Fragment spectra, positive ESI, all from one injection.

add_spectrum(spectrum=1, precMz=1085.5396, charge="1+", peak_list={439.356: (8, "C30H47O2+"), 422.351: 2, 421.349: (11, "C30H45O+"), 233.190: 3, 219.174: 3, 215.180: (6, "C16H23+"), 205.158: 3, 203.179: (5, "C15H23+"), 201.164: (5, "C15H21+"), 199.148: 2, 189.164: (7, "C14H21+"), 175.148: (6, "C13H19+"), 173.133: 3, 163.148: (5, "C12H19+"), 161.133: 3, 159.117: 3, 149.133: (5, "C11H17+"), 147.117: 2, 145.050: (32, "C6H9O4+"), 141.018: (14, "C6H5O4+"), 135.117: (6, "C10H15+"), 129.055: 3, 128.042: 2, 127.039: (100, "C6H7O3+"), 121.101: (6, "C9H13+"), 119.086: 3, 111.080: 3, 109.101: (7, "C8H13+"), 107.086: (6, "C8H11+"), 101.023: (10, "C4H5O3+"), 95.085: (9, "C7H11+"), 85.028: (32, "C4H5O2+"), 81.070: 3, 75.044: 3, 71.050: (9, "C4H7O+"), 71.013: 2})
Assignment: Best ion formula, uncertain: C50H85O25+. (p = 0.58). RT = 3.9 min.
Possible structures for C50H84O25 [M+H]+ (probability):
Capsianoside ii, C=CC(C)(CCC=C(C)CCC=C(C)CCC=C(C)COC1OC(C)C(O)C(OC2OC(COC3OC(C)C(O)C(O)C3O)C(O)C(O)C2O)C1O)OC1OC(CO)C(O)C(O)C1OC1OC(CO)C(O)C(O)C1O 0.30
CC(CCC1(O)OC2CC3C4CCC5(O)CC(OC6OC(CO)C(OC7OC(CO)C(O)C(OC8OCC(O)C(O)C8O)C7O)C(O)C6O)C(O)CC5(C)C4CCC3(C)C2C1C)COC1OC(CO)C(O)C(O)C1O 0.06
C=CC(C)(CCC=C(C)CCC=C(C)CCC=C(C)COC1OC(COC2OC(C)C(O)C(O)C2O)C(OC2OC(C)C(O)C(O)C2O)C(O)C1O)OC1OC(CO)C(O)C(O)C1OC1OC(CO)C(O)C(O)C1O 0.06
not listed 0.58

add_spectrum(spectrum=2, precMz=394.2285, charge="1+", peak_list={377.279: 24, 360.193: 16, 359.189: (68, "C18H31O5S+ loss of H2O + NH3"), 357.270: 56, 279.231: 42, 278.218: 15, 277.215: 79, 236.038: 22, 173.132: (17, "C13H17+"), 173.117: (23, "C9H17O3+"), 161.133: (18, "C12H17+"), 159.117: (21, "C12H15+"), 149.132: (30, "C11H17+"), 147.117: (28, "C11H15+"), 147.080: (13, "C10H11O+"), 137.096: (13, "C9H13O+"), 135.117: (42, "C10H15+"), 133.101: (22, "C10H13+"), 131.086: (15, "C10H11+"), 125.096: (20, "C8H13O+"), 123.116: (27, "C9H15+"), 121.101: (37, "C9H13+"), 119.085: (23, "C9H11+"), 109.101: (69, "C8H13+"), 107.085: (40, "C8H11+"), 105.070: (22, "C8H9+"), 97.101: (15, "C7H13+"), 95.085: (75, "C7H11+"), 93.070: (43, "C7H9+"), 91.054: (15, "C7H7+"), 83.086: (20, "C6H11+"), 81.070: (100, "C6H9+"), 79.054: (26, "C6H7+"), 70.065: 20, 69.070: (23, "C5H9+"), 67.055: (65, "C5H7+")})
Assignment: Likely formula C18H32O6S ([M+NH4]+, ion C18H36NO6S+). Class: Fatty Acyls. (p = 0.89). RT = 3.9 min

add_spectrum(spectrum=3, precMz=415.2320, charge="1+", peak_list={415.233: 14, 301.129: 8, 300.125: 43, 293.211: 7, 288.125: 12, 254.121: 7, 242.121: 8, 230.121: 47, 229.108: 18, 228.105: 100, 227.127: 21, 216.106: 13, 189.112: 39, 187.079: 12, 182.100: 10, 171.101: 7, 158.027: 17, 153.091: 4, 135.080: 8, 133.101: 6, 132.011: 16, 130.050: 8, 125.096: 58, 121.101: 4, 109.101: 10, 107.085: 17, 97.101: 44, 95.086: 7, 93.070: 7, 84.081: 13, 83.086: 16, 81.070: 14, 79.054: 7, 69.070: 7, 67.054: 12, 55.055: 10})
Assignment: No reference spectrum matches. No formula scored well. Fragments with one fitting formula: 133.101 C10H13+, 130.050 C5H8NO3+, 109.101 C8H13+, 107.085 C8H11+, 97.101 C7H13+, 95.086 C7H11+, 93.070 C7H9+, 84.081 C5H10N+, 83.086 C6H11+, 81.070 C6H9+, 79.054 C6H7+, 69.070 C5H9+, 67.054 C5H7+, 55.055 C4H7+. RT = 4.0 min

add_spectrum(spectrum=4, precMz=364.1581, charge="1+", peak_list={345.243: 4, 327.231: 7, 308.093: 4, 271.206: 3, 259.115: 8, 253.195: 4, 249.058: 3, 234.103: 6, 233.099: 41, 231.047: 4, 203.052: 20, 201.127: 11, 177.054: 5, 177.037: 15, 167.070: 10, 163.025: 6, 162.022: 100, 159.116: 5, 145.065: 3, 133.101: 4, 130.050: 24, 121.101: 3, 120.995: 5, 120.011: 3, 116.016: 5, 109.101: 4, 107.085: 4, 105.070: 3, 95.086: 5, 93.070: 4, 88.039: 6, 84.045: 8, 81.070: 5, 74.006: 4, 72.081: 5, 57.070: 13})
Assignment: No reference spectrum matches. Ranked ion formulas (unconfirmed): C19H26NO4S+ 0.37. Fragments with one fitting formula: 159.116 C12H15+, 130.050 C5H8NO3+, 88.039 C3H6NO2+, 84.045 C4H6NO+, 57.070 C4H9+. RT = 4.0 min

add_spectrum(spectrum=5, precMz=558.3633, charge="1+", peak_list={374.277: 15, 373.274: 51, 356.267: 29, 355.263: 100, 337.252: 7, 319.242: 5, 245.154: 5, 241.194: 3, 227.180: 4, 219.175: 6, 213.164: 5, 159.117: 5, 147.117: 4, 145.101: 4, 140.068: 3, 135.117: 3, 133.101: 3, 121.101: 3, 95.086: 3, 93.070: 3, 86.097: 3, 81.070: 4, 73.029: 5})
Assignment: Likely formula C29H48O9 ([M+NH4]+, ion C29H52NO9+). Some main peaks are unassigned, so the spectrum may be mixed. RT = 4.1 min

add_spectrum(spectrum=6, precMz=1069.5568, charge="1+", peak_list={441.375: (60, "C30H49O2+"), 424.366: 24, 423.362: (71, "C30H47O+"), 405.350: (11, "C30H45+"), 229.195: (20, "C17H25+"), 219.175: (9, "C15H23O+"), 217.195: (26, "C16H25+"), 215.179: (8, "C16H23+"), 203.180: (33, "C15H23+"), 201.164: (21, "C15H21+"), 191.180: (9, "C14H23+"), 189.164: (21, "C14H21+"), 187.148: (10, "C14H19+"), 177.164: (32, "C13H21+"), 163.148: (25, "C12H19+"), 163.060: (11, "C6H11O5+"), 161.133: (19, "C12H17+"), 159.029: (11, "C6H7O5+"), 149.133: (20, "C11H17+"), 147.116: (10, "C11H15+"), 147.065: (11, "C6H11O4+"), 145.050: (53, "C6H9O4+"), 141.018: (55, "C6H5O4+"), 135.116: (24, "C10H15+"), 129.054: (30, "C6H9O3+"), 127.039: (33, "C6H7O3+"), 121.101: (10, "C9H13+"), 111.080: (9, "C7H11O+"), 109.101: (32, "C8H13+"), 101.023: (18, "C4H5O3+"), 95.085: (33, "C7H11+"), 85.028: (100, "C4H5O2+"), 75.044: (8, "C3H7O2+"), 71.049: (29, "C4H7O+"), 71.013: (22, "C3H3O2+"), 70.065: 8})
Assignment: [M+H]+ of C54H84O21; probably Soyasaponin bg, CC1=C(O)C(=O)CC(OC2CC(C)(C)CC3C4=CCC5C6(C)CCC(OC7OC(C(=O)O)C(O)C(O)C7OC7OC(CO)C(O)C(O)C7OC7OC(C)C(O)C(O)C7O)C(C)(CO)C6CCC5(C)C4(C)CCC23C)O1 or a near isomer. (p = 0.86). RT = 4.1 min.
Possible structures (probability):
Soyasaponin bg, CC1=C(O)C(=O)CC(OC2CC(C)(C)CC3C4=CCC5C6(C)CCC(OC7OC(C(=O)O)C(O)C(O)C7OC7OC(CO)C(O)C(O)C7OC7OC(C)C(O)C(O)C7O)C(C)(CO)C6CCC5(C)C4(C)CCC23C)O1 as [M+H]+ 0.21
Primulic acid, CC1OC(OC2C(OC3CCC4(C)C(CCC5(C)C4CC=C4C6CC(C)(C)CCC6(CO)C(O)CC45C)C3(C)C)OC(C(=O)O)C(OC3OC(COC4OC(CO)C(O)C(O)C4O)C(O)C(O)C3O)C2O)C(O)C(O)C1O as [M+H-2H2O]+ 0.03
not listed 0.76

add_spectrum(spectrum=7, precMz=937.4792, charge="1+", peak_list={437.340: (19, "C30H45O2+"), 420.335: 7, 419.331: (18, "C30H43O+"), 231.175: (7, "C16H23O+"), 207.175: (5, "C14H23O+"), 205.159: (5, "C14H21O+"), 203.179: (13, "C15H23+"), 203.143: (13, "C14H19O+"), 201.164: (5, "C15H21+"), 191.143: (5, "C13H19O+"), 189.164: (14, "C14H21+"), 175.148: (5, "C13H19+"), 173.133: (11, "C13H17+"), 163.060: (5, "C6H11O5+"), 161.133: (12, "C12H17+"), 159.117: (7, "C12H15+"), 157.101: (4, "C12H13+"), 149.133: (16, "C11H17+"), 147.117: (11, "C11H15+"), 145.101: (7, "C11H13+"), 145.050: (22, "C6H9O4+"), 141.018: (40, "C6H5O4+"), 135.116: (5, "C10H15+"), 133.101: (5, "C10H13+"), 127.039: (100, "C6H7O3+"), 121.101: (5, "C9H13+"), 119.085: (11, "C9H11+"), 109.101: (18, "C8H13+"), 107.085: (4, "C8H11+"), 101.023: (5, "C4H5O3+"), 95.085: (16, "C7H11+"), 91.039: (10, "C3H7O3+"), 86.096: 5, 85.029: (16, "C4H5O2+"), 81.070: (5, "C6H9+"), 70.065: 5})
Assignment: Best ion formula, uncertain: C48H73O18+. (p = 0.81). RT = 4.2 min

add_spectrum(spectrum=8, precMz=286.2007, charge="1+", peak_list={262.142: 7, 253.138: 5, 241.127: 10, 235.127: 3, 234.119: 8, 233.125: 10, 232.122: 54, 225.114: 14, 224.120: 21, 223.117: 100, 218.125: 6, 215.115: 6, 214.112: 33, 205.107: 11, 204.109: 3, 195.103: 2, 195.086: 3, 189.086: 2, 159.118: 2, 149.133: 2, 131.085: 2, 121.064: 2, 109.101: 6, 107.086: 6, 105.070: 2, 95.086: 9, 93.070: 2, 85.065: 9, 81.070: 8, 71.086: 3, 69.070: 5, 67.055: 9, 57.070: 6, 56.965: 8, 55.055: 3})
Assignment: Likely formula C15H24O4 ([M+NH4]+, ion C15H28NO4+). Some main peaks are unassigned, so the spectrum may be mixed. RT = 4.2 min

add_spectrum(spectrum=9, precMz=384.1844, charge="1+", peak_list={367.333: 30, 350.305: 22, 329.124: 3, 328.120: (11, "C15H22NO5S+ loss of C4H8"), 312.124: 2, 310.110: (14, "C15H20NO4S+ loss of C4H10O"), 268.099: (5, "C13H18NO3S+"), 256.063: 2, 253.125: 3, 251.074: 2, 236.119: 4, 235.115: (20, "C14H19OS+"), 205.068: (12, "C12H13OS+"), 197.063: 3, 181.068: (5, "C10H13OS+"), 180.056: 2, 179.052: (21, "C10H11OS+"), 167.107: 3, 163.025: 7, 162.022: (100, "C5H8NO3S+"), 147.080: 2, 130.050: (27, "C5H8NO3+"), 121.101: 3, 120.995: 4, 116.016: 3, 109.101: 3, 107.086: 3, 95.086: (5, "C7H11+"), 88.039: (6, "C3H6NO2+"), 84.044: (4, "C4H6NO+"), 83.086: 2, 81.070: 3, 72.081: (15, "C4H10N+"), 67.055: 2, 60.045: (5, "C2H6NO+"), 57.070: (4, "C4H9+")})
Assignment: Likely formula C19H29NO5S ([M+H]+, ion C19H30NO5S+). Class: Carboxylic acids and derivatives. (p = 0.81). RT = 4.3 min

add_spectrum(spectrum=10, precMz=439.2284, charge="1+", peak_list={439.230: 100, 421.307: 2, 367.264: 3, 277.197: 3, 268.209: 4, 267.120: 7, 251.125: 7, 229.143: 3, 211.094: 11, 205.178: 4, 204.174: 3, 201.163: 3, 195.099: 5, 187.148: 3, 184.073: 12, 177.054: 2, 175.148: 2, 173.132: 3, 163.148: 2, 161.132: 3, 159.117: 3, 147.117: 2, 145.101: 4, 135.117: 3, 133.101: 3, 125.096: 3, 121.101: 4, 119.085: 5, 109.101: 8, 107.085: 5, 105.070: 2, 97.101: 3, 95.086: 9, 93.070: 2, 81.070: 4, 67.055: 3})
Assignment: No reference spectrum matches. No formula scored well. Fragments with one fitting formula: 173.132 C13H17+, 163.148 C12H19+, 161.132 C12H17+, 159.117 C12H15+, 147.117 C11H15+, 145.101 C11H13+, 135.117 C10H15+, 133.101 C10H13+, 125.096 C8H13O+, 121.101 C9H13+, 119.085 C9H11+, 109.101 C8H13+, 107.085 C8H11+, 105.070 C8H9+, 97.101 C7H13+, 95.086 C7H11+, 93.070 C7H9+, 81.070 C6H9+, 67.055 C5H7+. RT = 4.3 min

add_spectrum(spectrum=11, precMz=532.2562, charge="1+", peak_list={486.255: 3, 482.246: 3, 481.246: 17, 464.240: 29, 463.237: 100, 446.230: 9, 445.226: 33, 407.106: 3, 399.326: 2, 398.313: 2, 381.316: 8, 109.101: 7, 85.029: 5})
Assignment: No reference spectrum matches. No formula scored well. Fragments with one fitting formula: 109.101 C8H13+, 85.029 C4H5O2+. RT = 4.3 min

add_spectrum(spectrum=12, precMz=431.2776, charge="1+", peak_list={431.277: (100, "C24H40NaO5+ precursor"), 414.311: 2, 413.304: 9, 395.296: 4, 389.268: 2, 353.249: (4, "C24H33O2+ loss of H7NaO3"), 317.160: 5, 316.157: 16, 173.131: (2, "C13H17+"), 171.116: (2, "C13H15+"), 161.133: (2, "C12H17+"), 159.117: (2, "C12H15+"), 149.132: (2, "C11H17+"), 147.117: (2, "C11H15+"), 145.101: (5, "C11H13+"), 135.117: (4, "C10H15+"), 135.081: (2, "C9H11O+"), 133.101: (2, "C10H13+"), 132.011: 5, 123.117: (3, "C9H15+"), 122.027: 2, 121.101: (4, "C9H13+"), 119.086: (5, "C9H11+"), 109.101: (6, "C8H13+"), 107.085: (7, "C8H11+"), 105.070: (2, "C8H9+"), 99.080: (2, "C6H11O+"), 97.101: (2, "C7H13+"), 95.086: (9, "C7H11+"), 93.070: (6, "C7H9+"), 91.054: (2, "C7H7+"), 85.065: (2, "C5H9O+"), 85.028: (7, "C4H5O2+"), 81.070: (5, "C6H9+"), 74.072: 20, 67.055: (4, "C5H7+")})
Assignment: Best ion formula, uncertain: C24H40NaO5+. (p = 0.59). RT = 4.3 min

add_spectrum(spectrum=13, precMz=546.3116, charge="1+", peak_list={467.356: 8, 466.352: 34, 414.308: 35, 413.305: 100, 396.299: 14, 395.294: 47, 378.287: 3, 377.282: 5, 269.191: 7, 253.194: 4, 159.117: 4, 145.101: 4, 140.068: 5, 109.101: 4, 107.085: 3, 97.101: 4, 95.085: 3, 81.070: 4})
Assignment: Best ion formula, uncertain: C27H48NO8S+. A better scan would help confirm this. RT = 4.3 min

add_spectrum(spectrum=14, precMz=277.2154, charge="1+", peak_list={277.216: (76, "C18H29O2+ precursor"), 259.205: (12, "C18H27O+ loss of H2O"), 254.145: 14, 245.139: 14, 242.135: 20, 235.169: (17, "C15H23O2+ loss of C3H6"), 233.130: 26, 225.131: 13, 224.125: 100, 216.126: 9, 215.119: 32, 206.114: 13, 163.112: (6, "C11H15O+"), 161.133: (14, "C12H17+"), 151.112: (9, "C10H15O+"), 149.132: (20, "C11H17+"), 147.117: (14, "C11H15+"), 145.101: (6, "C11H13+"), 135.117: (30, "C10H15+"), 133.101: (18, "C10H13+"), 121.101: (31, "C9H13+"), 119.085: (15, "C9H11+"), 109.101: (15, "C8H13+"), 107.085: (33, "C8H11+"), 105.070: (13, "C8H9+"), 99.081: (11, "C6H11O+"), 95.085: (29, "C7H11+"), 93.070: (40, "C7H9+"), 91.054: (11, "C7H7+"), 83.086: (14, "C6H11+"), 81.070: (33, "C6H9+"), 79.054: (15, "C6H7+"), 71.086: (16, "C5H11+"), 69.070: (13, "C5H9+"), 67.055: (20, "C5H7+"), 55.055: (10, "C4H7+")})
Assignment: The ion is C18H29O2+. (p = 0.97). RT = 4.5 min

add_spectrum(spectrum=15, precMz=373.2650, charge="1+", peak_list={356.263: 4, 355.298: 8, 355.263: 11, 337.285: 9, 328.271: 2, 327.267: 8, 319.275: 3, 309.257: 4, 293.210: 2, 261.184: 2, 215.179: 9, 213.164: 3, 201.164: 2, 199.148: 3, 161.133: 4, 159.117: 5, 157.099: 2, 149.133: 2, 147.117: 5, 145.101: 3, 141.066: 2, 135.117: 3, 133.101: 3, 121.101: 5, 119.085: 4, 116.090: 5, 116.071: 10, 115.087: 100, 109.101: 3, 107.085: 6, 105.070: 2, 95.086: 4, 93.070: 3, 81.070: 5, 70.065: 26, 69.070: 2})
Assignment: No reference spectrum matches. No formula scored well. Fragments with one fitting formula: 121.101 C9H13+, 116.071 C5H10NO2+, 115.087 C5H11N2O+, 107.085 C8H11+, 70.065 C4H8N+. RT = 4.5 min

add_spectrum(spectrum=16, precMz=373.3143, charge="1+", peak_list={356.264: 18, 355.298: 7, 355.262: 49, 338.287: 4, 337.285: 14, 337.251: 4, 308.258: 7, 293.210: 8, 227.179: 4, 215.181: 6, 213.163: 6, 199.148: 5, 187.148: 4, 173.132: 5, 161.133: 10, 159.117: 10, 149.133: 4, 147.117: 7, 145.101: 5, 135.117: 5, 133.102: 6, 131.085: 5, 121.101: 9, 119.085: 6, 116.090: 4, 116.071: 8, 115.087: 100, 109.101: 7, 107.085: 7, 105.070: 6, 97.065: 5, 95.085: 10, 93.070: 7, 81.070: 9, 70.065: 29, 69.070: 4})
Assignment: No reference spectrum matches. No formula scored well. Fragments with one fitting formula: 161.133 C12H17+, 159.117 C12H15+, 147.117 C11H15+, 135.117 C10H15+, 133.102 C10H13+, 121.101 C9H13+, 119.085 C9H11+, 116.071 C5H10NO2+, 115.087 C5H11N2O+, 109.101 C8H13+, 107.085 C8H11+, 105.070 C8H9+, 95.085 C7H11+, 93.070 C7H9+, 81.070 C6H9+, 70.065 C4H8N+. RT = 4.5 min

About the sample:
Organism or sample type: Mus musculus
Mass spectrometer: Q Exactive
Preparation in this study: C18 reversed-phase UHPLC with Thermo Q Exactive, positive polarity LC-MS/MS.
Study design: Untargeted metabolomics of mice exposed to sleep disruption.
Sample metadata: treatment: sleep disruption (group not specified); method: C18 reversed-phase UHPLC, positive mode, Q Exactive; strain: C57BL/6N
Data set: ONR MouseStudy
Keywords: Sleep disruption
